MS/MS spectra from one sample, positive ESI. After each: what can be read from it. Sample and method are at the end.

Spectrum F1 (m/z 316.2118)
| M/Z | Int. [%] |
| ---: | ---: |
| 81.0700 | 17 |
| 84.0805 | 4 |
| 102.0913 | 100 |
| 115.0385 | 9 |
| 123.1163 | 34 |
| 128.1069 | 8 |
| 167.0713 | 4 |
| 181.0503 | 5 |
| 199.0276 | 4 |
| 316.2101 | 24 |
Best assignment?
Ion C16H30NO5+, likely [M+H]+ of C16H29NO5; structure open. Estimated probability 0.88. RT 3.0 min.
Structure candidates for C16H29NO5 [M+H]+, most likely first: COC(=O)CCC(=O)OCCN1C(C)(C)CC(O)CC1(C)C (0.11); CC1(C)CC(OC(=O)CCCC(=O)O)CC(C)(C)N1CCO (in silico) (0.03); COC(=O)CCC(=O)OC1CC(C)(C)N(CCO)C(C)(C)C1 (in silico) (0.03); other (0.83)

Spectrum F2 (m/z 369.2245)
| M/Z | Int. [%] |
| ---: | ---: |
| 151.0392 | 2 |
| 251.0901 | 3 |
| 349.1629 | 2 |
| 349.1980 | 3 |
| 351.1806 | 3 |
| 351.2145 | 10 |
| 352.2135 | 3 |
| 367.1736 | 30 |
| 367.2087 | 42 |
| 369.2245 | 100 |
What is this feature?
Mass differences fit H2O to 351.2145. Ion C18H34NaO6+, likely [M+Na]+ of C18H34O6; structure open. RT 3.8 min.

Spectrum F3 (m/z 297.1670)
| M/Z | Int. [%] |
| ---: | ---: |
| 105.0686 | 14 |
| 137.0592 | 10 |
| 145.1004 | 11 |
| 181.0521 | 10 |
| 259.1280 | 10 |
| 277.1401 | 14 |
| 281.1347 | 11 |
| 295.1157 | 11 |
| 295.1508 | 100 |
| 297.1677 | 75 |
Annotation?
No confident formula. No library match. RT 3.7 min.

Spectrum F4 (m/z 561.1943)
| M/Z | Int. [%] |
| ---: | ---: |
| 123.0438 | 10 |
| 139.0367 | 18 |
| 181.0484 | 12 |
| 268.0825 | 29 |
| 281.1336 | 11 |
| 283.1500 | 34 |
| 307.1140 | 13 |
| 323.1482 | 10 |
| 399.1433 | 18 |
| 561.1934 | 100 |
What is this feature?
Mass differences fit C6H10O5 to 399.1433. Tentative composition C26H34NaO12+. Estimated probability 0.83. RT 3.5 min.

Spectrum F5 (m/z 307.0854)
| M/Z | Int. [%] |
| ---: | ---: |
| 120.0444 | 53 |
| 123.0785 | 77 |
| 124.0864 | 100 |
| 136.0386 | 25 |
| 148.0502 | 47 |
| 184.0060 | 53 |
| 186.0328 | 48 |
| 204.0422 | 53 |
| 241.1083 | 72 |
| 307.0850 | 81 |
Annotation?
[M+H]+ of C13H14N4O3S, probably Cc1cc(C)nc(NS(=O)(=O)c2ccc(NC=O)cc2)n1. Likely class: Benzene and substituted derivatives. Estimated probability 0.72. RT 3.3 min.
Structure candidates for C13H14N4O3S [M+H]+, most likely first: Cc1cc(C)nc(NS(=O)(=O)c2ccc(NC=O)cc2)n1 (0.72); other (0.28)

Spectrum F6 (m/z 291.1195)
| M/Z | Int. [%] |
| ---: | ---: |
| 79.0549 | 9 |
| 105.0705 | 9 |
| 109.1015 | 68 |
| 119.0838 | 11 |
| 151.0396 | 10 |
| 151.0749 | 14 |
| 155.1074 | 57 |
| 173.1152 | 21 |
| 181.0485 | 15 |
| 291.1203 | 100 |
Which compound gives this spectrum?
Tentative composition C14H20NaO5+. A better scan would help confirm this. Estimated probability 0.81. RT 3.8 min.

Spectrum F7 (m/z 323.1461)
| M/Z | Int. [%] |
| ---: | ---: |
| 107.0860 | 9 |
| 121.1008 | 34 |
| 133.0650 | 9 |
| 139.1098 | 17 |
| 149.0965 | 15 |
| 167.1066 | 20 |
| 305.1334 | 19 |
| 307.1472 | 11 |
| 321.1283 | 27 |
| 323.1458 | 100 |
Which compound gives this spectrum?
Mass differences fit H2O to 305.1334. Tentative composition C15H24NaO6+. A better scan would help confirm this. Estimated probability 0.83. RT 3.6 min.

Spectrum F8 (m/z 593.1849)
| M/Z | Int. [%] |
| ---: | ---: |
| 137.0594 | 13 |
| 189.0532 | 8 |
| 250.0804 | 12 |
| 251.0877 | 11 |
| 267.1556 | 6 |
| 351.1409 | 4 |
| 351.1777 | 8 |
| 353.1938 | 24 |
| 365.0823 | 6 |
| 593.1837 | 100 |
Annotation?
Ion C26H34NaO14+, likely [M+Na]+ of C26H34O14; structure open. A better scan would help confirm this. Estimated probability 0.89. RT 3.7 min.
Structure candidates for C26H34O14 [M+Na]+, most likely first: COc1cc(C(=O)OCC2OC(Oc3c(OC)cc(CC(O)CO)cc3OC)C(O)C(O)C2O)cc(OC)c1O (in silico) (0.16); other (0.84)

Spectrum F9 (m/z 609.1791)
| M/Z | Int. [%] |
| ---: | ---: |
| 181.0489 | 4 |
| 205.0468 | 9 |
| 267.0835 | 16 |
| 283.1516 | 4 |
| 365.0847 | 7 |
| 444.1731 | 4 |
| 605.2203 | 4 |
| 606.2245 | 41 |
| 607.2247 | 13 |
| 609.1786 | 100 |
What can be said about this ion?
Ion C26H34NaO15+, likely [M+Na]+ of C26H34O15; structure open. RT 3.4 min.

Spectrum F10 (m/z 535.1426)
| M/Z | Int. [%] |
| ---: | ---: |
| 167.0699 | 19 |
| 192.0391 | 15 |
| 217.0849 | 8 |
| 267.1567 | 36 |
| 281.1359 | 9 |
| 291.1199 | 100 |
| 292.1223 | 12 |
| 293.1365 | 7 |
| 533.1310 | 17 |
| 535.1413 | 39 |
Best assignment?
Tentative composition C23H28NaO13+. Likely class: Tannins. Estimated probability 0.59. RT 3.8 min.
Structure candidates for C23H28O13 [M+Na]+, most likely first: COc1cc(C(=O)OCC2OC(Oc3cc(O)c(OC)c(OC)c3)C(O)C(O)C2O)cc(OC)c1O (0.21); COc1cc(O)cc(OC)c1OC1OC(COC(=O)c2c(OC)cc(O)cc2OC)C(O)C(O)C1O (0.04); other (0.75)

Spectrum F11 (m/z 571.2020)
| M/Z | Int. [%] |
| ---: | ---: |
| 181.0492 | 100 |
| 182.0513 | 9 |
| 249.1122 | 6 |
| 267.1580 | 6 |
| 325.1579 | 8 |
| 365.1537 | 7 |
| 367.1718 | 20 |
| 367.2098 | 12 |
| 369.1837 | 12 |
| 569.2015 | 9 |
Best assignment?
Tentative composition C26H35O14+. Estimated probability 0.51. RT 3.7 min.

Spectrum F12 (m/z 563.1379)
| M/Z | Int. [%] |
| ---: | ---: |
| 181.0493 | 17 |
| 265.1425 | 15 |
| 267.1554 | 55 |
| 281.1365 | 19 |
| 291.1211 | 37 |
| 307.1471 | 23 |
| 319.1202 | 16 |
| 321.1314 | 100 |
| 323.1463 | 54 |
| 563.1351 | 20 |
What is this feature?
Tentatively COc1cc(C(=O)OCC2OC(Oc3c(OC)cc(C(=O)O)cc3OC)C(O)C(O)C2O)cc(OC)c1O or a related isomer (C24H28O14, [M+Na]+). A better scan would help confirm this. Estimated probability 0.50. RT 3.8 min.
Structure candidates for C24H28O14 [M+Na]+, most likely first: COc1cc(C(=O)OCC2OC(Oc3c(OC)cc(C(=O)O)cc3OC)C(O)C(O)C2O)cc(OC)c1O (0.27); COc1cc(C(=O)OCC2OC(OC(=O)c3cc(OC)c(O)c(OC)c3)C(O)C(O)C2O)cc(OC)c1O (0.12); other (0.61)

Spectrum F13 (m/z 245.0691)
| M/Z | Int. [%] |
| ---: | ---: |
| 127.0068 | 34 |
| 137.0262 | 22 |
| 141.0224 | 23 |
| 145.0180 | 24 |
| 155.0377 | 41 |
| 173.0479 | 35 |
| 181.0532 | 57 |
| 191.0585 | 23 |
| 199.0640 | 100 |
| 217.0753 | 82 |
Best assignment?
Mass differences fit CH2O2 to 199.0640, CH2O2 + H2O to 181.0532. Tentative formulas, best first: C8H13N4O3S+ (score 0.54, explains 87%). The first would be C8H12N4O3S as [M+H]+. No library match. RT 1.2 min.

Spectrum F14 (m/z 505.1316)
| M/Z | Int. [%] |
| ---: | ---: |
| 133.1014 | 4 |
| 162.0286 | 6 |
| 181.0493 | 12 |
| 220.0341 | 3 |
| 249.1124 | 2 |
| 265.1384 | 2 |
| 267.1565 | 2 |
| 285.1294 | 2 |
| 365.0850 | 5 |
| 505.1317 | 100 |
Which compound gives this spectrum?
Tentatively 4-Hydroxy-2-methoxyphenol 1-O-(6-O-syringoyl)glucoside, COc1cc(O)ccc1OC1OC(COC(=O)c2cc(OC)c(O)c(OC)c2)C(O)C(O)C1O or a related isomer (C22H26O12, [M+Na]+). Likely class: Tannins. Estimated probability 0.51. RT 3.9 min.
Structure candidates for C22H26O12 [M+Na]+, most likely first: COc1cc(OC2OC(COC(=O)c3cc(OC)c(O)c(OC)c3)C(O)C(O)C2O)ccc1O (0.24); 4-Hydroxy-2-methoxyphenol 1-O-(6-O-syringoyl)glucoside, COc1cc(O)ccc1OC1OC(COC(=O)c2cc(OC)c(O)c(OC)c2)C(O)C(O)C1O (0.22); other (0.54)

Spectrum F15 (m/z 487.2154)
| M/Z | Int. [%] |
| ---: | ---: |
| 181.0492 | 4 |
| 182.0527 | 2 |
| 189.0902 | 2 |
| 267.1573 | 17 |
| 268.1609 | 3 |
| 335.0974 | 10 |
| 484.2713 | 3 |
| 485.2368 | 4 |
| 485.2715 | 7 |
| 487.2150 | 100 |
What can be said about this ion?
Tentative composition C21H36NaO11+. Estimated probability 0.82. RT 4.0 min.

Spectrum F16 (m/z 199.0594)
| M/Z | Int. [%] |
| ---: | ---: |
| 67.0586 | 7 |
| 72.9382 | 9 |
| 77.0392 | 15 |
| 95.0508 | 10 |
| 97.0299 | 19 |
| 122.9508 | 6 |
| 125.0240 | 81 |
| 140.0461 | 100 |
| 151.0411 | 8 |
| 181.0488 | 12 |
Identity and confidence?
Mass differences fit H2O to 181.0488. [M+H]+ of C9H10O5, probably Syringic acid, COc1cc(C(=O)O)cc(OC)c1O. Likely class: Benzene and substituted derivatives. Estimated probability 0.72. RT 3.1 min.
Structure candidates for C9H10O5 [M+H]+, most likely first: Syringic acid, COc1cc(C(=O)O)cc(OC)c1O (0.72); other (0.28)

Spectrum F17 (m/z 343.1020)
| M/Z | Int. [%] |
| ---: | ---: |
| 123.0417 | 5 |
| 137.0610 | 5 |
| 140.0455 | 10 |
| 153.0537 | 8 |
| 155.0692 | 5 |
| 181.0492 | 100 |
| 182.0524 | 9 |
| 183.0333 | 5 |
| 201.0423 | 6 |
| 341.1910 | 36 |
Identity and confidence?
Mass differences fit C6H10O5 to 181.0492. Tentative composition C15H19O9+. A better scan would help confirm this. Estimated probability 0.88. RT 3.5 min.

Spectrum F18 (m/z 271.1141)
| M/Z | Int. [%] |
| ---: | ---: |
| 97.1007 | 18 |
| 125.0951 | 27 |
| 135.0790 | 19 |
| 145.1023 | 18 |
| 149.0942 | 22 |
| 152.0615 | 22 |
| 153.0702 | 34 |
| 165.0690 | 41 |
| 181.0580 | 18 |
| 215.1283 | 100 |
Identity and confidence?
Small ions: 97.1007 C7H13+. No confident formula. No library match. RT 3.6 min.

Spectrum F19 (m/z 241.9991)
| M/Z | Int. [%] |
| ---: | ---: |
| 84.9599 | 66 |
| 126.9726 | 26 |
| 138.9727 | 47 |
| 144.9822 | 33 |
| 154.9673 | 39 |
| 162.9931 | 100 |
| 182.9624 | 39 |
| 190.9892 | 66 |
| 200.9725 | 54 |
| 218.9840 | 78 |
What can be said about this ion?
Reads as inorganic or metal-containing ion. Estimated probability 0.80. RT 0.2 min.

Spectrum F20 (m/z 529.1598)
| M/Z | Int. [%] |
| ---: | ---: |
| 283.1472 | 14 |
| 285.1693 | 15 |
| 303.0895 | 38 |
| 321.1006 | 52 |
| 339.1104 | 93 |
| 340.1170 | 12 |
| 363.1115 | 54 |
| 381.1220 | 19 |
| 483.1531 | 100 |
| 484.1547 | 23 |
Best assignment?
Mass differences fit CH2O2 to 483.1531. Tentative formulas, best first: C29H25N2O8+ (score 0.38, explains 92%). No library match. RT 2.8 min.

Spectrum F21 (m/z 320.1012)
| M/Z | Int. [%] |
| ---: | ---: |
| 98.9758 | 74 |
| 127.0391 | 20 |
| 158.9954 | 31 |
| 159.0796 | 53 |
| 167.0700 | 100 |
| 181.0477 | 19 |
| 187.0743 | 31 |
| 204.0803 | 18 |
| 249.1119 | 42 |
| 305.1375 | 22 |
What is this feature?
No confident formula. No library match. RT 3.7 min.

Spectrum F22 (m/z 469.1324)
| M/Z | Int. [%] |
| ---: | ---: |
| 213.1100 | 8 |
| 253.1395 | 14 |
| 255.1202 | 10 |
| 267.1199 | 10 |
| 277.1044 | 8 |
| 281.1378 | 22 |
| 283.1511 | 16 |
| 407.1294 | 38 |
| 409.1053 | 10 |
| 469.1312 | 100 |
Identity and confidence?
Tentatively COc1cc(OC2OC(COC(=O)CC(C)(O)CC(=O)O)C(O)C(O)C2O)ccc1O or a related isomer (C19H26O12, [M+Na]+). Likely class: Saccharolipids. A better scan would help confirm this. Estimated probability 0.60. RT 3.1 min.
Structure candidates for C19H26O12 [M+Na]+, most likely first: COc1cc(OC2OC(COC(=O)CC(C)(O)CC(=O)O)C(O)C(O)C2O)ccc1O (0.60); other (0.40)

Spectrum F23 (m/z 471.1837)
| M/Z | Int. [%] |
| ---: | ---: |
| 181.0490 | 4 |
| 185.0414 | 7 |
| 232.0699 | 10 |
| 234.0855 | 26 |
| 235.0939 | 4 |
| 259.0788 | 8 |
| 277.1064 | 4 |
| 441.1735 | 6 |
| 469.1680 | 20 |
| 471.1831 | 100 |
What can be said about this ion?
Mass differences fit CH2O to 441.1735. Tentative composition C20H32NaO11+. Estimated probability 0.58. RT 3.4 min.
Structure candidates for C20H32O11 [M+Na]+, most likely first: COc1cc(CCCO)cc(OC)c1OC(CO)COC1OC(CO)C(O)C(O)C1O (in silico) (0.11); COc1cc(OC(CO)COC2OC(CO)C(O)C(O)C2O)c(OC)cc1CCCO (0.09); other (0.80)

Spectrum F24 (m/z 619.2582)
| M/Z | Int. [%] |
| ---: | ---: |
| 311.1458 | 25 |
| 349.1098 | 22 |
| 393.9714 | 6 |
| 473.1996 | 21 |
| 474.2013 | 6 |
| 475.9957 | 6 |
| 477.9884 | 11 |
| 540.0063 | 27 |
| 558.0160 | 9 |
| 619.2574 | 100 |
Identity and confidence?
Mass differences fit C6H10O4 to 473.1996. Tentative composition C26H44NaO15+. RT 3.8 min.

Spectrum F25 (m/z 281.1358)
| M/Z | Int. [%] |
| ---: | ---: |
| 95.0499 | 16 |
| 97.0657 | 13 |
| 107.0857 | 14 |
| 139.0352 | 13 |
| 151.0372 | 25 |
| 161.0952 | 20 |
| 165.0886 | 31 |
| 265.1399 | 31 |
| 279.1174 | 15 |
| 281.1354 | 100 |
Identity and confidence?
Small ions: 107.0857 C8H11+, 97.0657 C6H9O+, 95.0499 C6H7O+. No confident formula. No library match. RT 3.8 min.

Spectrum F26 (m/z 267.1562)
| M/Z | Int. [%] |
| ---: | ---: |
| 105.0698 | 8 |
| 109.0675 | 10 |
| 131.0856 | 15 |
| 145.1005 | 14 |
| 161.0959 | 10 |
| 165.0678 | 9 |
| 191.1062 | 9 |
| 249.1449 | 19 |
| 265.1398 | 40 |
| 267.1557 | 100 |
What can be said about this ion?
Mass differences fit H2O to 249.1449. Tentative composition C13H24NaO4+. A better scan would help confirm this. Estimated probability 0.77. RT 3.6 min.

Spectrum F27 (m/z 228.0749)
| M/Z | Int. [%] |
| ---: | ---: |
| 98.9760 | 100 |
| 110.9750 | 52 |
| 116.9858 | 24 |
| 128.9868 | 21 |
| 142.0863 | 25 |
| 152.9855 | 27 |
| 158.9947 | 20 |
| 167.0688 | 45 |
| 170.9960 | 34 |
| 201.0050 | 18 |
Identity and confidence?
Likely calcium adduct ion: CaC5H18NO6+. Estimated probability 0.59. RT 0.4 min.

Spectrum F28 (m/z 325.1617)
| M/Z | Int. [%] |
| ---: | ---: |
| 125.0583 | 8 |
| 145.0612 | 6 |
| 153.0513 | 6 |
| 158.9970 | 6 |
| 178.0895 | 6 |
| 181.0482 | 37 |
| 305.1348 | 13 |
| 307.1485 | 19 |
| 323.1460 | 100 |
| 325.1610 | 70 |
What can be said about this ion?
Tentative composition C15H26NaO6+. A better scan would help confirm this. RT 3.4 min.

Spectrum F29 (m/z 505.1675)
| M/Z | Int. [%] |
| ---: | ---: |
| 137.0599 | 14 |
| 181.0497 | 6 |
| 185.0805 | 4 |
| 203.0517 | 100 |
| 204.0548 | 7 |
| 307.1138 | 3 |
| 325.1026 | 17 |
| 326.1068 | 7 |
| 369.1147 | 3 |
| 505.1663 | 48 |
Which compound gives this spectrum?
Mass differences fit C6H12O6 to 325.1026. Tentatively Hovetrichoside A, COc1cc(C(CO)C(OC2OC(CO)C(O)C(O)C2O)c2ccc(O)c(OC)c2)ccc1O or a related isomer (C23H30O11, [M+Na]+). Likely class: Stilbenes. Estimated probability 0.61. RT 3.0 min.
Structure candidates for C23H30O11 [M+Na]+, most likely first: Hovetrichoside A, COc1cc(C(CO)C(OC2OC(CO)C(O)C(O)C2O)c2ccc(O)c(OC)c2)ccc1O (0.61); other (0.39)

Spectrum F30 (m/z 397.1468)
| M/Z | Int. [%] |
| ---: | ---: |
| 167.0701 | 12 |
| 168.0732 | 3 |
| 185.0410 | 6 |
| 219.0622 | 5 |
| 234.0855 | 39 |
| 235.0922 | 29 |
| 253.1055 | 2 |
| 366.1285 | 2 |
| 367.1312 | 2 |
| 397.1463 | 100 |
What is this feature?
Mass differences fit C6H10O5 to 235.0922. Tentatively Dihydrosyringin, COc1cc(CCCO)cc(OC)c1OC1OC(CO)C(O)C(O)C1O or a related isomer (C17H26O9, [M+Na]+). Estimated probability 0.50. RT 3.1 min.
Structure candidates for C17H26O9 [M+Na]+, most likely first: Dihydrosyringin, COc1cc(CCCO)cc(OC)c1OC1OC(CO)C(O)C(O)C1O (0.41); other (0.59)

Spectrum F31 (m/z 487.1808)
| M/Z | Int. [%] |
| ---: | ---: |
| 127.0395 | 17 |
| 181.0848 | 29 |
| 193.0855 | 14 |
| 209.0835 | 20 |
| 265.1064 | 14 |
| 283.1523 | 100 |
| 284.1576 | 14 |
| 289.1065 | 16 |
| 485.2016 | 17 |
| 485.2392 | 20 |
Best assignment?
Tentative composition C22H31O12+. Estimated probability 0.80. RT 3.4 min.

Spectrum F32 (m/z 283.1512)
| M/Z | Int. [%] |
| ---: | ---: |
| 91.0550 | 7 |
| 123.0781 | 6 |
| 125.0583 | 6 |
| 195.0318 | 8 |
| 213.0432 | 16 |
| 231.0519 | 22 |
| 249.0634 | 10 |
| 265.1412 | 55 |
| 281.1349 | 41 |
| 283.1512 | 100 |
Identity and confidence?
Mass differences fit H2O to 265.1412. Tentative composition C13H24NaO5+. A better scan would help confirm this. RT 3.6 min.

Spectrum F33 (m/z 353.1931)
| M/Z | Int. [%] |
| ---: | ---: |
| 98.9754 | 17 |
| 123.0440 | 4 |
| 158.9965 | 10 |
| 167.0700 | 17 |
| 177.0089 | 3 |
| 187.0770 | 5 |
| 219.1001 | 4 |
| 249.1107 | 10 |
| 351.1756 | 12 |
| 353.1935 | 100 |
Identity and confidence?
Tentative composition C17H30NaO6+. RT 3.7 min.

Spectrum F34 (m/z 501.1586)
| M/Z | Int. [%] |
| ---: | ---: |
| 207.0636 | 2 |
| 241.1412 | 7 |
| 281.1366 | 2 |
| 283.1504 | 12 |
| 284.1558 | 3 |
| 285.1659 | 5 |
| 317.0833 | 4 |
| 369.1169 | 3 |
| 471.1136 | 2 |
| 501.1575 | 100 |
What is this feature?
Mass differences fit C5H8O4 to 369.1169. Ion C20H30NaO13+, likely [M+Na]+ of C20H30O13; structure open. Estimated probability 0.81. RT 3.0 min.

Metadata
Species: Homo sapiens
Mass spectrometer: maXis
Preparation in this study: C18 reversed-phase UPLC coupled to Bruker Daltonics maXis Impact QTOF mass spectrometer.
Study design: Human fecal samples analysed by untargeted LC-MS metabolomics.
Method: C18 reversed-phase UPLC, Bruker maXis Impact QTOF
Material: feces
Study: ONR - Human- QTOF
Keywords: human, fecal
Accession: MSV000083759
